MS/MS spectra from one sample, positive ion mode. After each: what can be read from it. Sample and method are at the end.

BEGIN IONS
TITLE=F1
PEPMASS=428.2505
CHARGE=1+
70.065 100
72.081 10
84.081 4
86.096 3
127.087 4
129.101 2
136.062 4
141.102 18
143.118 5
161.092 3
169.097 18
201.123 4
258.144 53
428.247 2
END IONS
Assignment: C19H34N5O6+; most likely C19H33N5O6 as [M+H]+. No structure assigned. Eluted at 191 s.
Chance of each structure for C19H33N5O6 [M+H]+: CC(N)C(=O)NC(C(=O)N1CCCC1C(=O)NC(C)C(=O)NC(C)C(=O)O)C(C)C (in silico), p=0.10; something else, p=0.90
Assigned peaks: 70.065 = C4H8N+; 72.081 = C4H10N+; 136.062 = C5H6N5+; 141.102 = C7H13N2O+; 143.118 = C7H15N2O+; 169.097 = C8H13N2O2+; 258.144 = C11H20N3O4+; 428.247 = precursor

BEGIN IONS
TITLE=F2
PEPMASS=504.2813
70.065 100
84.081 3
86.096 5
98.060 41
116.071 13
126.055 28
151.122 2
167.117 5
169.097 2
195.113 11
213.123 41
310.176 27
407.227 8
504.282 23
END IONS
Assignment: Likely O=C(O)C1CCCN1C(=O)C1CCCN1C(=O)C1CCCN1C(=O)C1CCCN1C(=O)C1CCCN1 or a close isomer (C25H37N5O6, [M+H]+). Eluted at 194 s.
Chance of each structure for C25H37N5O6 [M+H]+: O=C(O)C1CCCN1C(=O)C1CCCN1C(=O)C1CCCN1C(=O)C1CCCN1C(=O)C1CCCN1, p=0.79; something else, p=0.21
Assigned peaks: 70.065 = C4H8N+; 86.096 = C5H12N+; 98.060 = C5H8NO+; 116.071 = C5H10NO2+; 126.055 = C6H8NO2+; 167.117 = C9H15N2O+; 195.113 = C10H15N2O2+; 213.123 = C10H17N2O3+; 310.176 = C15H24N3O4+; 407.227 = C20H31N4O5+; 504.282 = precursor

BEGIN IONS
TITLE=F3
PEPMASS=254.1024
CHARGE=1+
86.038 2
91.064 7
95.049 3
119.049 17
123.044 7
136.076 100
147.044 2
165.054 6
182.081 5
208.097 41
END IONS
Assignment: Tentatively N-Lactoyl-tyrosine (N-Lac-Tyr), CC(O)C(=O)NC(Cc1ccc(O)cc1)C(=O)O (C12H15NO5, [M+H]+). Eluted at 204 s.
Chance of each structure for C12H15NO5 [M+H]+: N-Lactoyl-tyrosine (N-Lac-Tyr), CC(O)C(=O)NC(Cc1ccc(O)cc1)C(=O)O, p=0.64; something else, p=0.36
Assigned peaks: 119.049 = C8H7O+; 123.044 = C7H7O2+; 136.076 = C8H10NO+; 165.054 = C9H9O3+; 182.081 = C9H12NO3+; 208.097 = C11H14NO3+

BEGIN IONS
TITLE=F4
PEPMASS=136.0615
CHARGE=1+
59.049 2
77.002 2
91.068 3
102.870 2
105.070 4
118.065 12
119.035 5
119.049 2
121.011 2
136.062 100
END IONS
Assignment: Ion formula probably C5H6N5+. Eluted at 189 s.

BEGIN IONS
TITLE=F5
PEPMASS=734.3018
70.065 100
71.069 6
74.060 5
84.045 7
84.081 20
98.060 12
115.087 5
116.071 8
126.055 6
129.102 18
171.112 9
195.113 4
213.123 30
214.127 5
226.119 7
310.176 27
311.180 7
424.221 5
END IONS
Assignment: Ion formula probably C29H48N7O13S+. Eluted at 200 s.
Assigned peaks: 70.065 = C4H8N+; 74.060 = C3H8NO+; 84.045 = C4H6NO+; 84.081 = C5H10N+; 98.060 = C5H8NO+; 115.087 = C5H11N2O+; 116.071 = C5H10NO2+; 126.055 = C6H8NO2+; 129.102 = C6H13N2O+; 171.112 = C8H15N2O2+; 195.113 = C10H15N2O2+; 213.123 = C10H17N2O3+; 226.119 = C10H16N3O3+; 310.176 = C15H24N3O4+; 424.221 = C16H34N5O6S+

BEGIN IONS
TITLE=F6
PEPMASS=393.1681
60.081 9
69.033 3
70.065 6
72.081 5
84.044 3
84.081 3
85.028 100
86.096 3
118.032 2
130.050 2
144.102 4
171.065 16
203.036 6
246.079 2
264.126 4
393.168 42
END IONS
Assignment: C16H29N2O7S+; most likely C16H28N2O7S as [M+H]+. No structure assigned. Likely class: Carboxylic acids and derivatives. Eluted at 172 s.
Chance of each structure for C16H28N2O7S [M+H]+: CC(=O)NC(CSC(C)CC(=O)OC(CC(=O)[O-])C[N+](C)(C)C)C(=O)O (in silico), p=0.15; CC(=O)NC(CSCC(C)C(=O)OC(CC(=O)[O-])C[N+](C)(C)C)C(=O)O (in silico), p=0.04; something else, p=0.81
Assigned peaks: 60.081 = C3H10N+; 70.065 = C4H8N+; 72.081 = C4H10N+; 85.028 = C4H5O2+; 144.102 = C7H14NO2+; 171.065 = C8H11O4+; 203.036 = C8H11O4S+; 393.168 = precursor

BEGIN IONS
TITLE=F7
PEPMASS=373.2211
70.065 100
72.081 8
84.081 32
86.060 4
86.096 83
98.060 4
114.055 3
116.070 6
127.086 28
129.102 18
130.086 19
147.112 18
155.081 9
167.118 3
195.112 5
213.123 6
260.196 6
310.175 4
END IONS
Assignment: Low-mass fragments fit 155.081 C7H11N2O2+, 147.112 C6H15N2O2+, 130.086 C6H12NO2+, 129.102 C6H13N2O+, 127.086 C6H11N2O+, 116.070 C5H10NO2+, 86.096 C5H12N+, 84.081 C5H10N+, 72.081 C4H10N+, 70.065 C4H8N+. Eluted at 194 s.

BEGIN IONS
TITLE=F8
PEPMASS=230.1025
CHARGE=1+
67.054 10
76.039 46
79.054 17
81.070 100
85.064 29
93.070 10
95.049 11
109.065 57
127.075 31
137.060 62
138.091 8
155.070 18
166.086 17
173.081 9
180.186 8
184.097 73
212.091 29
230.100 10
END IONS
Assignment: A weak lead: FA 8:2;O2 amide of glycine, C10H15NO5, [M+H]+. Eluted at 197 s.
Assigned peaks: 67.054 = C5H7+; 76.039 = C2H6NO2+; 79.054 = C6H7+; 81.070 = C6H9+; 85.064 = C5H9O+; 93.070 = C7H9+; 95.049 = C6H7O+; 109.065 = C7H9O+; 127.075 = C7H11O2+; 137.060 = C8H9O2+; 138.091 = C8H12NO+; 155.070 = C8H11O3+; 166.086 = C9H12NO2+; 173.081 = C8H13O4+; 184.097 = C9H14NO3+; 212.091 = C10H14NO4+; 230.100 = precursor

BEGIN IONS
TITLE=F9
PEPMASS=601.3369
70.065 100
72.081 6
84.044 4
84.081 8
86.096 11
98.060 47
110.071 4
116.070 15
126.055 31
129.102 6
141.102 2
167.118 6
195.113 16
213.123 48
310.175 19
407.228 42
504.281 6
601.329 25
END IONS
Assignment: Likely O=C(O)C1CCCN1C(=O)C1CCCN1C(=O)C1CCCN1C(=O)C1CCCN1C(=O)C1CCCN1C(=O)C1CCCN1 or a close isomer (C30H44N6O7, [M+H]+). Eluted at 204 s.
Chance of each structure for C30H44N6O7 [M+H]+: O=C(O)C1CCCN1C(=O)C1CCCN1C(=O)C1CCCN1C(=O)C1CCCN1C(=O)C1CCCN1C(=O)C1CCCN1, p=0.74; something else, p=0.26
Assigned peaks: 70.065 = C4H8N+; 72.081 = C4H10N+; 84.044 = C4H6NO+; 84.081 = C5H10N+; 86.096 = C5H12N+; 98.060 = C5H8NO+; 110.071 = C5H8N3+; 116.070 = C5H10NO2+; 126.055 = C6H8NO2+; 129.102 = C6H13N2O+; 167.118 = C9H15N2O+; 195.113 = C10H15N2O2+; 213.123 = C10H17N2O3+; 310.175 = C15H24N3O4+; 407.228 = C20H31N4O5+; 504.281 = C25H38N5O6+; 601.329 = precursor

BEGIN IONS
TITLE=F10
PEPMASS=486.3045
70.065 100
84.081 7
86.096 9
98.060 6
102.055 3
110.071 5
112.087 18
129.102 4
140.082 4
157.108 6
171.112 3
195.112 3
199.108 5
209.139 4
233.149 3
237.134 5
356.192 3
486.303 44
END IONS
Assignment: C21H40N7O6+; most likely C21H39N7O6 as [M+H]+. No structure assigned. Eluted at 196 s.
Chance of each structure for C21H39N7O6 [M+H]+: CCC(C)C(NC(=O)C(NC(=O)C1CCCN1C(=O)C(N)CCCNC(=N)N)C(C)O)C(=O)O (in silico), p=0.09; CC(C)CC(NC(=O)C(NC(=O)C1CCCN1C(=O)C(N)CCCNC(=N)N)C(C)O)C(=O)O (in silico), p=0.07; something else, p=0.84
Assigned peaks: 70.065 = C4H8N+; 84.081 = C5H10N+; 86.096 = C5H12N+; 98.060 = C5H8NO+; 110.071 = C5H8N3+; 112.087 = C5H10N3+; 129.102 = C6H13N2O+; 157.108 = C6H13N4O+; 199.108 = C9H15N2O3+; 209.139 = C10H17N4O+; 237.134 = C11H17N4O2+; 486.303 = precursor

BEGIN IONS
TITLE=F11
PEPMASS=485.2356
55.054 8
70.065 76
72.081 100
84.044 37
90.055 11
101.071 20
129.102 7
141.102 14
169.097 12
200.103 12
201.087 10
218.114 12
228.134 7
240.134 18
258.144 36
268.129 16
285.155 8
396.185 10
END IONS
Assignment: Ion formula probably C23H34N4NaO6+. This ion alone may not settle the call. Eluted at 201 s.
Assigned peaks: 55.054 = C4H7+; 70.065 = C4H8N+; 72.081 = C4H10N+; 84.044 = C4H6NO+; 90.055 = C3H8NO2+; 101.071 = C4H9N2O+; 129.102 = C6H13N2O+; 141.102 = C7H13N2O+; 169.097 = C8H13N2O2+; 200.103 = C8H14N3O3+; 201.087 = C8H13N2O4+; 218.114 = C8H16N3O4+; 228.134 = C10H18N3O3+; 240.134 = C11H18N3O3+; 258.144 = C11H20N3O4+; 268.129 = C12H18N3O4+; 285.155 = C12H21N4O4+

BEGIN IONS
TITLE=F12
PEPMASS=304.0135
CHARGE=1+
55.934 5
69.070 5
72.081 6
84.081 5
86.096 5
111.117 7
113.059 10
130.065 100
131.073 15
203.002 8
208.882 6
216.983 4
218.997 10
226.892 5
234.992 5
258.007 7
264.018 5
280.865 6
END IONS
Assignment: Candidate ion formulas, none certain: C12H12Cl2NO4+ (69% of fragment height). If right, neutral C12H11Cl2NO4, [M+H]+. Assuming C12H12Cl2NO4+: assigned ions: 258.007 C11H10Cl2NO2+, 234.992 C9H9Cl2O3+, 218.997 C9H9Cl2O2+, 203.002 C9H9Cl2O+, 130.065 C9H8N+, 113.059 C6H9O2+, 84.081 C5H10N+, 72.081 C4H10N+, 69.070 C5H9+. Eluted at 169 s.

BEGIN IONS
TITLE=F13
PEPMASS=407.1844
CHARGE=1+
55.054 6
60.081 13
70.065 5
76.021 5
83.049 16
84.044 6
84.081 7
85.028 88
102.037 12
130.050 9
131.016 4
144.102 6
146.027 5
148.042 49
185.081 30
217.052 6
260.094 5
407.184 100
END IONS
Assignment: Candidate ion formulas, none certain: C17H31N2O7S+ (100% of fragment height). Assuming C17H31N2O7S+: peaks explained: 260.094 C11H18NO4S+, 217.052 C9H13O4S+, 185.081 C9H13O4+, 148.042 C5H10NO2S+, 146.027 C5H8NO2S+, 144.102 C7H14NO2+, 131.016 C5H7O2S+, 130.050 C5H8NO3+, 102.037 C4H8NS+, 85.028 C4H5O2+, 84.081 C5H10N+, 84.044 C4H6NO+, 83.049 C5H7O+, 76.021 C2H6NS+, 70.065 C4H8N+, 60.081 C3H10N+, 55.054 C4H7+. Eluted at 196 s.

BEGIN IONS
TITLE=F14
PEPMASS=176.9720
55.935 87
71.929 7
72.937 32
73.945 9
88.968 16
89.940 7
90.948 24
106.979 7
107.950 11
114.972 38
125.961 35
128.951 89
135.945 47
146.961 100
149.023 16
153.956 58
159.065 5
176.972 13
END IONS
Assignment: Reads as inorganic or metal-containing ion. Eluted at 183 s.

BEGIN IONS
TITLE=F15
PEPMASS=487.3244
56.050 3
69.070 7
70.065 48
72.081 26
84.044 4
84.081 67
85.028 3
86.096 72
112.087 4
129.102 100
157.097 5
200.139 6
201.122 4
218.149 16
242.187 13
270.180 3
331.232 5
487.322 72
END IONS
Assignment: Ion formula probably C22H43N6O6+. Eluted at 195 s.
Assigned peaks: 69.070 = C5H9+; 70.065 = C4H8N+; 72.081 = C4H10N+; 84.044 = C4H6NO+; 84.081 = C5H10N+; 86.096 = C5H12N+; 112.087 = C5H10N3+; 129.102 = C6H13N2O+; 157.097 = C7H13N2O2+; 200.139 = C9H18N3O2+; 218.149 = C9H20N3O3+; 242.187 = C12H24N3O2+; 331.232 = C15H31N4O4+; 487.322 = precursor

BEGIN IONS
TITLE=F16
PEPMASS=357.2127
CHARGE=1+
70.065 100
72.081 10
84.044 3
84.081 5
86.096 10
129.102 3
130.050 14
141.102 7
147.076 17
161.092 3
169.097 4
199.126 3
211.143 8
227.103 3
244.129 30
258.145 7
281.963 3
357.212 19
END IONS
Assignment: Tentatively Ile-Pro-Gln, CCC(C)C(N)C(=O)N1CCCC1C(=O)NC(CCC(N)=O)C(=O)O or a related isomer (C16H28N4O5, [M+H]+). Eluted at 175 s.
Chance of each structure for C16H28N4O5 [M+H]+: Leu-Pro-Gln, CC(C)CC(N)C(=O)N1CCCC1C(=O)NC(CCC(N)=O)C(=O)O, p=0.24; Ile-Pro-Gln, CCC(C)C(N)C(=O)N1CCCC1C(=O)NC(CCC(N)=O)C(=O)O, p=0.15; something else, p=0.61
Assigned peaks: 70.065 = C4H8N+; 72.081 = C4H10N+; 84.081 = C5H10N+; 86.096 = C5H12N+; 130.050 = C5H8NO3+; 141.102 = C7H13N2O+; 147.076 = C5H11N2O3+; 169.097 = C8H13N2O2+; 211.143 = C11H19N2O2+; 244.129 = C10H18N3O4+; 258.145 = C11H20N3O4+; 357.212 = precursor

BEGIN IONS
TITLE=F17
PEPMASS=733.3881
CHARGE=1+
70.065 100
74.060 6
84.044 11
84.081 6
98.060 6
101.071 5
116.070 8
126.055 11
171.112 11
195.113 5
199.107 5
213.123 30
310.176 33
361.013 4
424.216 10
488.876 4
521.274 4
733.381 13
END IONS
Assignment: Ion formula probably C34H53N8O10+. Eluted at 203 s.
Assigned peaks: 70.065 = C4H8N+; 74.060 = C3H8NO+; 84.044 = C4H6NO+; 84.081 = C5H10N+; 98.060 = C5H8NO+; 101.071 = C4H9N2O+; 116.070 = C5H10NO2+; 126.055 = C6H8NO2+; 171.112 = C8H15N2O2+; 195.113 = C10H15N2O2+; 199.107 = C9H15N2O3+; 213.123 = C10H17N2O3+; 310.176 = C15H24N3O4+; 424.216 = C18H34NO10+; 733.381 = precursor

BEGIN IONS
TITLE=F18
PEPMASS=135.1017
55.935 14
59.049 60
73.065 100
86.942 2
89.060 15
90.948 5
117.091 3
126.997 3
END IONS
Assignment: Likely 2-(2-Ethoxyethoxy)ethanol, CCOCCOCCO (C6H14O3, [M+H]+). Eluted at 193 s.
Chance of each structure for C6H14O3 [M+H]+: 2-(2-Ethoxyethoxy)ethanol, CCOCCOCCO, p=0.78; something else, p=0.22
Assigned peaks: 59.049 = C3H7O+; 73.065 = C4H9O+ (piece *CCOCC); 89.060 = C4H9O2+

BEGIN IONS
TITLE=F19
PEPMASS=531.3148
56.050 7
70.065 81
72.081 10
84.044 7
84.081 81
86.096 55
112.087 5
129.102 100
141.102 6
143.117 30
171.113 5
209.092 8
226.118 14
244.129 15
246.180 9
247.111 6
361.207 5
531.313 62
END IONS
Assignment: C23H43N6O8+; most likely C23H42N6O8 as [M+H]+. No structure assigned. Eluted at 197 s.
Chance of each structure for C23H42N6O8 [M+H]+: CC(C)CC(NC(=O)CN)C(=O)NC(CC(=O)O)C(=O)NC(CCCCN)C(=O)NC(C(=O)O)C(C)C (in silico), p=0.15; something else, p=0.85
Assigned peaks: 56.050 = C3H6N+; 70.065 = C4H8N+; 72.081 = C4H10N+; 84.044 = C4H6NO+; 84.081 = C5H10N+; 86.096 = C5H12N+; 112.087 = C5H10N3+; 129.102 = C6H13N2O+; 141.102 = C7H13N2O+; 143.117 = C7H15N2O+; 171.113 = C8H15N2O2+; 209.092 = C10H13N2O3+; 226.118 = C10H16N3O3+; 244.129 = C10H18N3O4+; 247.111 = C18H15O+; 361.207 = C15H29N4O6+; 531.313 = precursor

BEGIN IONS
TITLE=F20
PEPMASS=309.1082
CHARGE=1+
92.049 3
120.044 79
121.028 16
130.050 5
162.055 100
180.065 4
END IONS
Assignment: Likely 2-[(4-acetamidobenzoyl)amino]pentanedioic acid, CC(=O)Nc1ccc(C(=O)NC(CCC(=O)O)C(=O)O)cc1 (C14H16N2O6, [M+H]+). Eluted at 200 s.
Chance of each structure for C14H16N2O6 [M+H]+: 2-[(4-acetamidobenzoyl)amino]pentanedioic acid, CC(=O)Nc1ccc(C(=O)NC(CCC(=O)O)C(=O)O)cc1, p=0.75; something else, p=0.25
Assigned peaks: 120.044 = C7H6NO+; 121.028 = C7H5O2+; 130.050 = C5H8NO3+; 162.055 = C9H8NO2+ (piece *C(=O)c1ccc(NC(C)=O)cc1); 180.065 = C9H10NO3+

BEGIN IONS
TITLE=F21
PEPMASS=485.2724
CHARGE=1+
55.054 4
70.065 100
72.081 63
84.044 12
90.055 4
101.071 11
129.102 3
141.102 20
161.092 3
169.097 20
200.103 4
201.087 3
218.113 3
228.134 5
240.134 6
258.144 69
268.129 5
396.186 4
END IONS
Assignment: C21H37N6O7+; most likely C21H36N6O7 as [M+H]+. No structure assigned. Eluted at 202 s.
Chance of each structure for C21H36N6O7 [M+H]+: CC(NC(=O)C(C)NC(=O)C1CCCN1C(=O)C(CCC(N)=O)NC(=O)C(N)C(C)C)C(=O)O (in silico), p=0.18; something else, p=0.82
Assigned peaks: 55.054 = C4H7+; 70.065 = C4H8N+; 72.081 = C4H10N+; 84.044 = C4H6NO+; 90.055 = C3H8NO2+; 101.071 = C4H9N2O+; 141.102 = C7H13N2O+; 169.097 = C8H13N2O2+; 200.103 = C8H14N3O3+; 228.134 = C10H18N3O3+; 240.134 = C11H18N3O3+; 258.144 = C11H20N3O4+; 268.129 = C12H18N3O4+; 396.186 = C17H26N5O6+

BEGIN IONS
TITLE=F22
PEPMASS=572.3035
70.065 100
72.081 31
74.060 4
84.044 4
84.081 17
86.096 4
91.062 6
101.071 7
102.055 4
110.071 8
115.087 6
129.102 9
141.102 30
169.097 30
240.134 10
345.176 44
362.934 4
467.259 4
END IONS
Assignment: Ion formula probably C24H42N7O9+. This ion alone may not settle the call. Eluted at 192 s.
Assigned peaks: 70.065 = C4H8N+; 72.081 = C4H10N+; 74.060 = C3H8NO+; 84.081 = C5H10N+; 86.096 = C5H12N+; 101.071 = C4H9N2O+; 110.071 = C5H8N3+; 115.087 = C5H11N2O+; 129.102 = C6H13N2O+; 141.102 = C7H13N2O+; 169.097 = C8H13N2O2+; 240.134 = C11H18N3O3+; 345.176 = C14H25N4O6+

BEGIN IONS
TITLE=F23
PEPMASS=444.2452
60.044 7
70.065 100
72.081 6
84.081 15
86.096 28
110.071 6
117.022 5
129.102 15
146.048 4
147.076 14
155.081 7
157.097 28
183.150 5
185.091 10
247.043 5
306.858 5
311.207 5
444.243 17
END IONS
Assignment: Ion formula probably C19H34N5O7+. This ion alone may not settle the call. Eluted at 190 s.
Assigned peaks: 60.044 = C2H6NO+; 70.065 = C4H8N+; 72.081 = C4H10N+; 84.081 = C5H10N+; 86.096 = C5H12N+; 110.071 = C5H8N3+; 129.102 = C6H13N2O+; 147.076 = C5H11N2O3+; 155.081 = C7H11N2O2+; 157.097 = C7H13N2O2+; 183.150 = C10H19N2O+; 185.091 = C8H13N2O3+; 311.207 = C15H27N4O3+; 444.243 = precursor

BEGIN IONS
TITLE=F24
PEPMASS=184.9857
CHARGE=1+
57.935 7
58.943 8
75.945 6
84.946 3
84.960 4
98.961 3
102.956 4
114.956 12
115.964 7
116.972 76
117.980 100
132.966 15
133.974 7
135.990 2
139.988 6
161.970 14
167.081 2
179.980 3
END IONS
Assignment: Reads as inorganic or metal-containing ion. Eluted at 203 s.

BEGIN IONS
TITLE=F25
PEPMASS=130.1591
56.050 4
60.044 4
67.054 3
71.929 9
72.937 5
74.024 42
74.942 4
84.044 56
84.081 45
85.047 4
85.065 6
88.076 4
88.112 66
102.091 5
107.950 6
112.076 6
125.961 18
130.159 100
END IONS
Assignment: Ion formula probably C8H20N+. Eluted at 176 s.

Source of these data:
Sample origin: Mus musculus
MS platform: Q Exactive
Extract: 70% methanol
Material: kidney
Genotype: Baat knockout
Title: BAAT knockout mouse metabolome
